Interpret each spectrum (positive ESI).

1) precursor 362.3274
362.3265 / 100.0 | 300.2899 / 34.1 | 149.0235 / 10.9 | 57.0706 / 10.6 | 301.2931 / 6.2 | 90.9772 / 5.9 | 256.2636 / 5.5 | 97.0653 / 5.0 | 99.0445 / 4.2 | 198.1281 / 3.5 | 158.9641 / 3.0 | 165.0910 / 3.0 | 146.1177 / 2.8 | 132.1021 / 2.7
Ion formula probably C20H44NO4+. Estimated probability 0.84. Eluted at 9.0 min.
Peaks: 362.3265: C20H44NO4+ (precursor); 300.2899: C18H38NO2+; 256.2636: C16H34NO+; 146.1177: C7H16NO2+; 132.1021: C6H14NO2+; 99.0445: C5H7O2+; 97.0653: C6H9O+; 57.0706: C4H9+

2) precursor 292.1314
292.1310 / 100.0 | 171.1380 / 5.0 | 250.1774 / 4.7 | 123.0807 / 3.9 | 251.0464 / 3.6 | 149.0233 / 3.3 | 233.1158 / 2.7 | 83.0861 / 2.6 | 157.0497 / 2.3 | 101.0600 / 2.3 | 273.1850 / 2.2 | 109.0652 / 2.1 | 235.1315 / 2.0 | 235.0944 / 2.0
Ion formula C17H19NNaO2+; adduct and structure open. Another ion of the same compound would help confirm this. Estimated probability 0.92. Eluted at 8.8 min.
Peaks: 292.1310: C17H19NNaO2+ (precursor); 157.0497: C8H8NNaO+•; 123.0807: C8H11O+; 109.0652: C7H9O+; 101.0600: C5H9O2+; 83.0861: C6H11+

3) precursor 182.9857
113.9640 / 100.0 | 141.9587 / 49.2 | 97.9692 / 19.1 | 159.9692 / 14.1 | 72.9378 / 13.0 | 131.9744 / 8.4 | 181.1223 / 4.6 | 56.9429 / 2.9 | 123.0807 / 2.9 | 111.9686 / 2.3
Reads as inorganic or metal-containing ion. Estimated probability 0.80. Eluted at 8.9 min.

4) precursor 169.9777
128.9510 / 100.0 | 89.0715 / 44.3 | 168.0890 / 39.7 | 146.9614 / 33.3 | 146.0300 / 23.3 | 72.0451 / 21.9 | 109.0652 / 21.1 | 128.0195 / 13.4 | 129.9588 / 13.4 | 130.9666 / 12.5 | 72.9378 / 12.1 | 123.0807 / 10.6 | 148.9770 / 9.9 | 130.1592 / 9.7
Likely iron adduct ion: FeC4H6N2O2+. Estimated probability 0.97. Eluted at 8.9 min.

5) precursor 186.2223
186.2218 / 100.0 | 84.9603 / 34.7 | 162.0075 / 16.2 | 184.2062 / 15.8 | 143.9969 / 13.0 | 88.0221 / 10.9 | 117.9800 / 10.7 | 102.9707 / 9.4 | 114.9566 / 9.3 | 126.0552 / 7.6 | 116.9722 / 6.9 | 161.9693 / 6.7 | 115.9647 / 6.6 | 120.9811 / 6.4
Ion formula probably C12H28N+. This spectrum alone may not be enough to confirm it. Eluted at 9.0 min.

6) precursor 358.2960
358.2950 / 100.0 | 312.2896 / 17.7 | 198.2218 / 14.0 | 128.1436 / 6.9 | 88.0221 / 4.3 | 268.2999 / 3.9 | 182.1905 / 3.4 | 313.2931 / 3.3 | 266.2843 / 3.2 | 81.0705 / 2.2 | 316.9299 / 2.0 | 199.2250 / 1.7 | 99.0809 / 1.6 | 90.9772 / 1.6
Ion formula C20H40NO4+; adduct and structure open. Class: Carboxylic acids and derivatives. Estimated probability 0.94. Eluted at 8.8 min.
Peaks: 358.2950: C20H40NO4+ (precursor); 268.2999: C18H38N+; 266.2843: C18H36N+; 198.2218: C13H28N+; 182.1905: C12H24N+; 128.1436: C8H18N+; 99.0809: C6H11O+; 81.0705: C6H9+

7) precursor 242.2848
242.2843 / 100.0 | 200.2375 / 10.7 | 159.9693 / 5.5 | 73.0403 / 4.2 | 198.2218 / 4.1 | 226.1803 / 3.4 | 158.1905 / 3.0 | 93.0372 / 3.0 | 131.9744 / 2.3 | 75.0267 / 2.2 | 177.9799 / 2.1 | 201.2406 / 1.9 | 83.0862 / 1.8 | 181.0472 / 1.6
Ion formula C16H36N+; adduct and structure open. Eluted at 9.1 min.

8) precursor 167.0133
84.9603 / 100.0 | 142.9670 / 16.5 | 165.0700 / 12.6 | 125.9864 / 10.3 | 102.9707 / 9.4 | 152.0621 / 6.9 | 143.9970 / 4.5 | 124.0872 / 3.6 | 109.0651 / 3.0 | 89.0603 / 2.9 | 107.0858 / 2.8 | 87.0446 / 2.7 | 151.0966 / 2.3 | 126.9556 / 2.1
Reads as inorganic or metal-containing ion. Estimated probability 0.80. Eluted at 8.8 min.

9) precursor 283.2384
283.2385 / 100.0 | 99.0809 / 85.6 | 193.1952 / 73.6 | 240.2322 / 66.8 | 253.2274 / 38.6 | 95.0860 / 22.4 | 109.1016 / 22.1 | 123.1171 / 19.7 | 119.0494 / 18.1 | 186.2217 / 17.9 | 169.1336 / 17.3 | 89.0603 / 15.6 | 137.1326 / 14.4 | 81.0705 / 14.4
Likely formula C16H30N2O2 ([M+H]+, ion C16H31N2O2+). Estimated probability 0.80. Eluted at 8.8 min.
Peaks: 283.2385: C16H31N2O2+ (precursor); 253.2274: C15H29N2O+; 240.2322: C15H30NO+; 193.1952: C14H25+; 186.2217: C12H28N+; 169.1336: C9H17N2O+; 137.1326: C10H17+; 123.1171: C9H15+; 119.0494: C8H7O+; 109.1016: C8H13+; 99.0809: C6H11O+; 95.0860: C7H11+; 81.0705: C6H9+

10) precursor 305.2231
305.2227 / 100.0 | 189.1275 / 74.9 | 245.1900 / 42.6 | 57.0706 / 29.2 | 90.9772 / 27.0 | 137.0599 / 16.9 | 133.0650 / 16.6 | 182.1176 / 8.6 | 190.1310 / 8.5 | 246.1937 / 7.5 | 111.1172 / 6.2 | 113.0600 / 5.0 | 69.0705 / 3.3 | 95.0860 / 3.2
Likely formula C18H28N2O2 ([M+H]+, ion C18H29N2O2+). Estimated probability 0.72. Eluted at 9.1 min.
Peaks: 305.2227: C18H29N2O2+ (precursor); 245.1900: C17H25O+; 189.1275: C13H17O+; 182.1176: C10H16NO2+; 137.0599: C8H9O2+; 133.0650: C9H9O+; 113.0600: C6H9O2+; 111.1172: C8H15+; 95.0860: C7H11+; 69.0705: C5H9+; 57.0706: C4H9+

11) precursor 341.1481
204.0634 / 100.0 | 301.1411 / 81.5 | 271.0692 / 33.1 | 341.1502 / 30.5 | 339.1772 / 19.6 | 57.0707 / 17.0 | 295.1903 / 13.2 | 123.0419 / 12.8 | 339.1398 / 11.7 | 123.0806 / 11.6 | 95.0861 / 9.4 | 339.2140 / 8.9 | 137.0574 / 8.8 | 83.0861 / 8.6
Low-mass fragments fit 123.0806 C8H11O+, 95.0861 C7H11+, 83.0861 C6H11+, 57.0707 C4H9+. No confident formula. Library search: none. Eluted at 9.2 min.

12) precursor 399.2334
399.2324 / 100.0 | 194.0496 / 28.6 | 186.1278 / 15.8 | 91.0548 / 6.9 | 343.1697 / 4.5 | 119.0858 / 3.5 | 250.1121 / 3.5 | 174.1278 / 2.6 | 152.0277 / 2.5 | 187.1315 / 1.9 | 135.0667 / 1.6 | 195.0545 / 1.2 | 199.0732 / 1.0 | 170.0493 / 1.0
Low-mass fragments fit 174.1278 C12H16N+, 135.0667 C6H7N4+, 119.0858 C9H11+, 91.0548 C7H7+. Possible markers: 91.0548 (benzyl or tropylium). No confident formula. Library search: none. Eluted at 8.8 min.

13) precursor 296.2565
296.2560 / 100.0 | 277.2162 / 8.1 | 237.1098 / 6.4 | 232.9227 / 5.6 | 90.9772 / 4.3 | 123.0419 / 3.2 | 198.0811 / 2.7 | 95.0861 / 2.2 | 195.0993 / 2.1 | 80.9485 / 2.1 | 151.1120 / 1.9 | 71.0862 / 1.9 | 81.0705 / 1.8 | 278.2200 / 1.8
Ion formula probably C16H35NNaO2+. Another ion of the same compound would help confirm this. Eluted at 8.8 min.

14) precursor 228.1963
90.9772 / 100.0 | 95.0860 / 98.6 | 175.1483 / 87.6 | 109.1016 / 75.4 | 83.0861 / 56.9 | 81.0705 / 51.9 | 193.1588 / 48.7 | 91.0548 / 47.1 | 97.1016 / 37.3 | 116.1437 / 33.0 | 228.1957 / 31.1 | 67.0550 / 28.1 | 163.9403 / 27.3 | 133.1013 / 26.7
Ion formula C13H26NO2+; adduct and structure open. Estimated probability 0.99. Eluted at 8.8 min.
Peaks: 228.1957: C13H26NO2+ (precursor); 193.1588: C13H21O+; 175.1483: C13H19+; 133.1013: C10H13+; 116.1437: C7H18N+; 109.1016: C8H13+; 97.1016: C7H13+; 95.0860: C7H11+; 91.0548: C7H7+; 83.0861: C6H11+; 81.0705: C6H9+; 67.0550: C5H7+

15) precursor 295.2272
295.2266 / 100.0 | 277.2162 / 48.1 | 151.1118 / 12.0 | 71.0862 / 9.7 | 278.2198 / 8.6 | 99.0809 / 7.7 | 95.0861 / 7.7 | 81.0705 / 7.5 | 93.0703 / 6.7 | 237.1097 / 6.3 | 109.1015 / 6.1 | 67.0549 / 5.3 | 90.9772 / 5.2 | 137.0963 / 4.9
Ion formula C18H31O3+; adduct and structure open. Estimated probability 1.00. Eluted at 8.9 min.
Peaks: 295.2266: C18H31O3+ (precursor); 151.1118: C10H15O+; 137.0963: C9H13O+; 109.1015: C8H13+; 99.0809: C6H11O+; 95.0861: C7H11+; 93.0703: C7H9+; 81.0705: C6H9+; 71.0862: C5H11+; 67.0549: C5H7+

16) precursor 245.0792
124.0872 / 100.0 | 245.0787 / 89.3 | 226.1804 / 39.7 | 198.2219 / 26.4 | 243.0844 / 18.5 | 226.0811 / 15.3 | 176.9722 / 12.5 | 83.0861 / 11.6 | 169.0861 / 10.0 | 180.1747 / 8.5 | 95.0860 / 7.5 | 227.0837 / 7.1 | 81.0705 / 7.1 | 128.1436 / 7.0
Low-mass fragments fit 124.0872 C6H10N3+, 95.0860 C7H11+, 83.0861 C6H11+, 81.0705 C6H9+. No confident formula. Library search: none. Eluted at 8.7 min.

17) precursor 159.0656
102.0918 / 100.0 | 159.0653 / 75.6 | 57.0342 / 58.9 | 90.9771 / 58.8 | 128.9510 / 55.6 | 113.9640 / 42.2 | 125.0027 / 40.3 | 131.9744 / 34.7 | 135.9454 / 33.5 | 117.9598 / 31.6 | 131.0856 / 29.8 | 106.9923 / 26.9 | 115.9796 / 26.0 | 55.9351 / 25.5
Ion formula probably C7H11O4+. Possibly formed in the source. Eluted at 8.9 min.

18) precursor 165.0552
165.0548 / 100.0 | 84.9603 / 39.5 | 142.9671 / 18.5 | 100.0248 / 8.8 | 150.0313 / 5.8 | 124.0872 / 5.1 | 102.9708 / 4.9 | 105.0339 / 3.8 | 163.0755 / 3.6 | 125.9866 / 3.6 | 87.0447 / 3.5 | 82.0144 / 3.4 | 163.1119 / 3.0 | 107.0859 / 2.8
Ion formula probably C9H9O3+. Eluted at 9.2 min.

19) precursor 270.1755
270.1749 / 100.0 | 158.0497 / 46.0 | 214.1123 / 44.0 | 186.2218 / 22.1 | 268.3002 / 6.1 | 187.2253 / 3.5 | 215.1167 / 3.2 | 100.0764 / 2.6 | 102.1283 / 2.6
Ion formula probably C12H24N5S+. Estimated probability 0.57. Eluted at 9.2 min.
Peaks: 270.1749: C12H24N5S+ (precursor); 214.1123: C8H16N5S+; 102.1283: C6H16N+
Possible structures for C12H23N5S [M+H]+ (probability): CSc1nc(NC(C)(C)C)nc(NC(C)(C)C)n1 0.42; something else 0.58

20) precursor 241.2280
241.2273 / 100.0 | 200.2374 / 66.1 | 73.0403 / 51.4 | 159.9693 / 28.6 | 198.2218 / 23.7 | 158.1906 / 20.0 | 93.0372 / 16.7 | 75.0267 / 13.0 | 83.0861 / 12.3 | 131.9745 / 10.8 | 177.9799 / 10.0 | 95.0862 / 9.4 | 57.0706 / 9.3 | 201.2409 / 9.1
Ion formula probably C14H29N2O+. This spectrum alone may not be enough to confirm it. Eluted at 9.1 min.

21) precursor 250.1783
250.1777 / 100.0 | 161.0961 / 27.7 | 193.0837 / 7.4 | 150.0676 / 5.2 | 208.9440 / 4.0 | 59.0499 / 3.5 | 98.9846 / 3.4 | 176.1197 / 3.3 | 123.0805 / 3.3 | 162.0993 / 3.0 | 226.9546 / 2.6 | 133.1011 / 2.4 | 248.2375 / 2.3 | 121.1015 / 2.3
Ion formula C13H25NNaO2+; adduct and structure open. Another ion of the same compound would help confirm this. Eluted at 8.8 min.

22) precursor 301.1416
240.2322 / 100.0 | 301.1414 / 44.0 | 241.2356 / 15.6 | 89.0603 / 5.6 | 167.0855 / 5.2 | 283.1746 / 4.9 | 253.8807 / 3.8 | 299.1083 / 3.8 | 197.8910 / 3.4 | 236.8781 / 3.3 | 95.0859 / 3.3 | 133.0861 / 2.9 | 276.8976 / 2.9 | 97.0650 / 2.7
Ion formula probably C16H22NaO4+. This spectrum alone may not be enough to confirm it. Some main peaks are unassigned, so the spectrum may be mixed. Eluted at 8.9 min.

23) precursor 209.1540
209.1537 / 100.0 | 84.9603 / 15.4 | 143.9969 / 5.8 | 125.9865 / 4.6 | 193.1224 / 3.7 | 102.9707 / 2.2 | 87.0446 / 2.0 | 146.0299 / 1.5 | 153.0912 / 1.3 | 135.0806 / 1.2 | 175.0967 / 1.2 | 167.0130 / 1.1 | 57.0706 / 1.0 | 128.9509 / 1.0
Likely formula C13H20O2 ([M+H]+, ion C13H21O2+). Eluted at 8.9 min.

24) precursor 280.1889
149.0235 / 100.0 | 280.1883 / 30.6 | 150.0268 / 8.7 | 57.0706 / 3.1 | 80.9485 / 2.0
Ion formula C14H27NNaO3+; adduct and structure open. Another ion of the same compound would help confirm this. Eluted at 9.0 min.

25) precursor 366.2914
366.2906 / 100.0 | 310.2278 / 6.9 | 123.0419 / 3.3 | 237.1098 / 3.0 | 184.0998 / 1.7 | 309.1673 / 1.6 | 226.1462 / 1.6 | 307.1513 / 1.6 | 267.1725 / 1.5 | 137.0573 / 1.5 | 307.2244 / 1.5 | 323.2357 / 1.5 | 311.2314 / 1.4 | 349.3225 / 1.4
Neutral losses: C4H8 to 310.2278. No confident formula. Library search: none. Eluted at 9.3 min.

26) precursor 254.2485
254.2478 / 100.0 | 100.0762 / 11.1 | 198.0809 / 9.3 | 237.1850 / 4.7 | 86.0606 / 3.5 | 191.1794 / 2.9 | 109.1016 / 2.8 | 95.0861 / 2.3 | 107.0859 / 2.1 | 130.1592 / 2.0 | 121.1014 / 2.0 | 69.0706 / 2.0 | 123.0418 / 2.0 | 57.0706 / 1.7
Ion formula probably C16H32NO+. Estimated probability 0.78. Eluted at 9.0 min.
Peaks: 254.2478: C16H32NO+ (precursor); 191.1794: C14H23+; 130.1592: C8H20N+; 121.1014: C9H13+; 109.1016: C8H13+; 107.0859: C8H11+; 100.0762: C5H10NO+; 95.0861: C7H11+; 86.0606: C4H8NO+; 69.0706: C5H9+; 57.0706: C4H9+

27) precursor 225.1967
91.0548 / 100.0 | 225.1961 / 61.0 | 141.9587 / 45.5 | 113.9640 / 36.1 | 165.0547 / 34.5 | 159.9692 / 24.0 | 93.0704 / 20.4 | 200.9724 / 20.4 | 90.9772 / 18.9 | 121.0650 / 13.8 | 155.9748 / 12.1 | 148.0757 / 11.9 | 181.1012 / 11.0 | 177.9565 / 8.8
Ion formula probably C13H25N2O+. This spectrum alone may not be enough to confirm it. Eluted at 8.8 min.

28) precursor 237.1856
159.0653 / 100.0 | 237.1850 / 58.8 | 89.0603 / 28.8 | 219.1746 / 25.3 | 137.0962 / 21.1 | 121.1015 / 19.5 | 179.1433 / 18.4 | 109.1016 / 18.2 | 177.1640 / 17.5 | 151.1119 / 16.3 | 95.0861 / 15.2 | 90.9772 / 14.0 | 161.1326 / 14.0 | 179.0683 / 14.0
Likely formula C15H24O2 ([M+H]+, ion C15H25O2+). Estimated probability 0.96. Eluted at 9.1 min.
Peaks: 237.1850: C15H25O2+ (precursor); 219.1746: C15H23O+; 179.1433: C12H19O+; 177.1640: C13H21+; 161.1326: C12H17+; 151.1119: C10H15O+; 137.0962: C9H13O+; 121.1015: C9H13+; 109.1016: C8H13+; 95.0861: C7H11+
Possible structures for C15H24O2 [M+H]+ (probability): Isoacoron, CC1CCC2(CC1=O)C(C)CC(=O)C2C(C)C 0.31; something else 0.69

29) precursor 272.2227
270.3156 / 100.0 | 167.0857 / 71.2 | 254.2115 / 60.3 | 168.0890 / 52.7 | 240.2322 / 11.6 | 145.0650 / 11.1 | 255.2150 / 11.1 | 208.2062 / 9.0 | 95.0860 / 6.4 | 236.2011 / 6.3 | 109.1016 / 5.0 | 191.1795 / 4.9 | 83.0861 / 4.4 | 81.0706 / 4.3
Ion formula C15H30NO3+; adduct and structure open. Some main peaks are unassigned, so the spectrum may be mixed. Eluted at 8.8 min.

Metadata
Acquired on: Q Exactive HF-X
Run type: blank
Method: positive mode, MS2, Q Exactive HF-X
Study: DOM Interlab-LCMS 2021 - lab 18
Tags: DOM, Interlab LCMS
Accession: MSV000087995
